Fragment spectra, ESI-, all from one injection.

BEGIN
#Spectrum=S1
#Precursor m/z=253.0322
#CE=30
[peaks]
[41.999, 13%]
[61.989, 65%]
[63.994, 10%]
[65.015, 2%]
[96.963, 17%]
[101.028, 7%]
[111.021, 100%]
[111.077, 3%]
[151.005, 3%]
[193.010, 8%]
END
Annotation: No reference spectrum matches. Formula: undetermined. It comes off at 1.4 min.

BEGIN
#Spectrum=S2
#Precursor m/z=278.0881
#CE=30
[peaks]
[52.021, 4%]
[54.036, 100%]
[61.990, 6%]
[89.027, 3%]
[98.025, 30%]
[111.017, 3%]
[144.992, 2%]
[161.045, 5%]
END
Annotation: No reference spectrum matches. Formula candidates: C10H16NO8- (score 0.81, explains 79%). If right, neutral C10H17NO8, [M-H]-. Assuming C10H16NO8-: fragment formulas: 161.045 C6H9O5-, 98.025 C4H4NO2-, 54.036 C3H4N-. Losses from the precursor: C6H12O6 to 98.025. It comes off at 1.4 min.

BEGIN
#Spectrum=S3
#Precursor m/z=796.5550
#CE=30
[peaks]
[616.553, 3%]
[736.540, 100%] C42H74NO9- loss of C2H4O2
[750.544, 6%]
[750.574, 4%]
END
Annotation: Tentative composition C44H78NO11-. Another ion of the same compound would help confirm this. It comes off at 1.4 min.

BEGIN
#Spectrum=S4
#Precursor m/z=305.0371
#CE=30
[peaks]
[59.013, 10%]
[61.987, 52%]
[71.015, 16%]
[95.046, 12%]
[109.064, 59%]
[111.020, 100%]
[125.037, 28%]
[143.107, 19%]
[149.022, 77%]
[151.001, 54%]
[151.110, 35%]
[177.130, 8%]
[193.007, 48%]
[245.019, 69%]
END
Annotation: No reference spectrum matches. Formula candidates: C9H13N4O4S2- (score 0.24, explains 75%). By mass alone: 71.015 C3H3O2-. The spectrum may be mixed. It comes off at 1.4 min.

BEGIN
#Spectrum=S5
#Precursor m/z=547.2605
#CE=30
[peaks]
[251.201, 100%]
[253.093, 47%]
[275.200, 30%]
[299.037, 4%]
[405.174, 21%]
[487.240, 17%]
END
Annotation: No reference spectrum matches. Formula candidates: C23H39N4O11- (score 0.09, explains 100%). Losses from the precursor: C2H4O2 to 487.240. It comes off at 1.4 min.

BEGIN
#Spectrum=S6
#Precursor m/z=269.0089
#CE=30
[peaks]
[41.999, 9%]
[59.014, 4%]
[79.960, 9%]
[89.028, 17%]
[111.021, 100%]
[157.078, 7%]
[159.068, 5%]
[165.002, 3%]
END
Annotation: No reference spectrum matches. Formula candidates: C6H11N2O6P2- (score 0.14, explains 68%). It comes off at 1.4 min.

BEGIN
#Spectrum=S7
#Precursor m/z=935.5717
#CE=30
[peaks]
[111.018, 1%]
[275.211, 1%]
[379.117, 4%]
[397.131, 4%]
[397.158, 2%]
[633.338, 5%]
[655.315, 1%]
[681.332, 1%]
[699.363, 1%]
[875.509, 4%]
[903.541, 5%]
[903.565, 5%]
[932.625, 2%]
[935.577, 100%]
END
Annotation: The ion is C48H89O13P2-. A better scan would help confirm this. It comes off at 1.4 min.

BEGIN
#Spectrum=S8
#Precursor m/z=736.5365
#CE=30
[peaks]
[59.014, 1%] C2H3O2-
[71.015, 1%]
[89.025, 5%] C3H5O3-
[101.026, 1%]
[113.023, 1%]
[119.034, 4%] C4H7O4-
[149.045, 1%] C5H9O5-
[161.041, 2%]
[179.055, 4%] C6H11O6-
[275.200, 1%]
[303.233, 1%] C20H31O2-
[450.288, 1%] C25H40NO6-
[556.472, 16%] C36H62NO3-
[574.482, 4%] C36H64NO4-
[736.537, 100%] precursor
END
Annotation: Tentative composition C42H74NO9-. Class: Sphingolipids. It comes off at 1.4 min.

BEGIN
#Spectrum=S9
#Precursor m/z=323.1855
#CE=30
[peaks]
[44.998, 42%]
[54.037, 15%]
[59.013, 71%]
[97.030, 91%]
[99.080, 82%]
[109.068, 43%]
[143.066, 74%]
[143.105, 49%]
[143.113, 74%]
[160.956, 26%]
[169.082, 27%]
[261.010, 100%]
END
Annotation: Tentative composition C18H27O5-. Much of the strong signal is not assigned to this ion. It comes off at 1.4 min.

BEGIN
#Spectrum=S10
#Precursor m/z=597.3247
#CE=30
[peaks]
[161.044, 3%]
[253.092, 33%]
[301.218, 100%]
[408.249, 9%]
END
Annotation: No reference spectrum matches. Formula: undetermined. It comes off at 1.4 min.

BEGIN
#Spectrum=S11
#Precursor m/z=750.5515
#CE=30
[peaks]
[59.014, 1%] C2H3O2-
[71.014, 1%] C3H3O2-
[89.024, 4%] C3H5O3-
[113.025, 1%] C5H5O3-
[119.035, 3%] C4H7O4-
[161.046, 2%] C6H9O5-
[179.055, 5%] C6H11O6-
[303.232, 6%] C20H31O2-
[464.314, 1%]
[570.489, 13%] C37H64NO3-
[588.497, 1%] C37H66NO4-
[748.158, 1%]
[750.555, 100%] precursor
END
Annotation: Tentative composition C43H76NO9-. Another ion of the same compound would help confirm this. It comes off at 1.4 min.

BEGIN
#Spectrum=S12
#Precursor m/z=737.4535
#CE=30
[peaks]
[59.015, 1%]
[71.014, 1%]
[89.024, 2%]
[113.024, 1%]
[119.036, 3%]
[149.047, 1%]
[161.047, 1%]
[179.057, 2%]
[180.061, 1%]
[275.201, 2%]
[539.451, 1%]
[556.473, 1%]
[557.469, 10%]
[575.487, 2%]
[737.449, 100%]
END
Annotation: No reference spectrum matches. Formula: undetermined. By mass alone: 113.024 C5H5O3-, 89.024 C3H5O3-, 71.014 C3H3O2-, 59.015 C2H3O2-. Possible markers: 89.024 (lactate). The spectrum may be mixed. It comes off at 1.4 min.

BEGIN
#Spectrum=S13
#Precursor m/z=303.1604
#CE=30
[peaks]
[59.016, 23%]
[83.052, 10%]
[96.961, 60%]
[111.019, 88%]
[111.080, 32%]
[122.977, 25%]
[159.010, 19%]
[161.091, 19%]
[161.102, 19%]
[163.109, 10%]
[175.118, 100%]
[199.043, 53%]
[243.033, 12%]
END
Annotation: Tentative composition C18H23O4-. A better scan would help confirm this. Much of the strong signal is not assigned to this ion. The spectrum may be mixed. It comes off at 1.4 min.

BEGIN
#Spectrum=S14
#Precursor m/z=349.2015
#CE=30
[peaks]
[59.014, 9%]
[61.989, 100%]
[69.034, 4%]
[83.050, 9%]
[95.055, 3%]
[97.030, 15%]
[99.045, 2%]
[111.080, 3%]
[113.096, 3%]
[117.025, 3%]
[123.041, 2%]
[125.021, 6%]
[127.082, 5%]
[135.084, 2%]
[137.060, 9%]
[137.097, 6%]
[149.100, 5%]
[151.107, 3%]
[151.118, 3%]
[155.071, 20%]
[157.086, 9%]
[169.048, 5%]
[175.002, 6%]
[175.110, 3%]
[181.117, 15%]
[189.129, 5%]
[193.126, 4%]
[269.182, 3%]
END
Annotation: Tentative composition C20H29O5-. Much of the strong signal is not assigned to this ion. It comes off at 1.4 min.

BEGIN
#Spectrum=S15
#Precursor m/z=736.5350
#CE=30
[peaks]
[59.014, 1%] C2H3O2-
[71.014, 1%] C3H3O2-
[89.023, 8%]
[101.025, 1%] C4H5O3-
[113.023, 1%]
[119.035, 4%] C4H7O4-
[143.032, 1%]
[149.045, 1%] C5H9O5-
[161.046, 1%] C6H9O5-
[179.056, 7%] C6H11O6-
[251.237, 1%]
[303.245, 2%]
[556.476, 19%] C36H62NO3-
[574.477, 3%]
[574.510, 1%]
[736.538, 100%] precursor
END
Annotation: Likely the lipid HexCer 36:4;O3 (C42H75NO9, [M-H]-). It comes off at 1.4 min.

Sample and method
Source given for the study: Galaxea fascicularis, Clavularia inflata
MS platform: ABI Sciex 6600 TripleTOF
Study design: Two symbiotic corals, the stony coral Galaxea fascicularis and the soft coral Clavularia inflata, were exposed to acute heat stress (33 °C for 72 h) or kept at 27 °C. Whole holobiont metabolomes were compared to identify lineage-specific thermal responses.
Time: 72 h
Treatment: heat stress (33 °C)
Method: HILIC, negative mode
Material: whole coral holobiont
Data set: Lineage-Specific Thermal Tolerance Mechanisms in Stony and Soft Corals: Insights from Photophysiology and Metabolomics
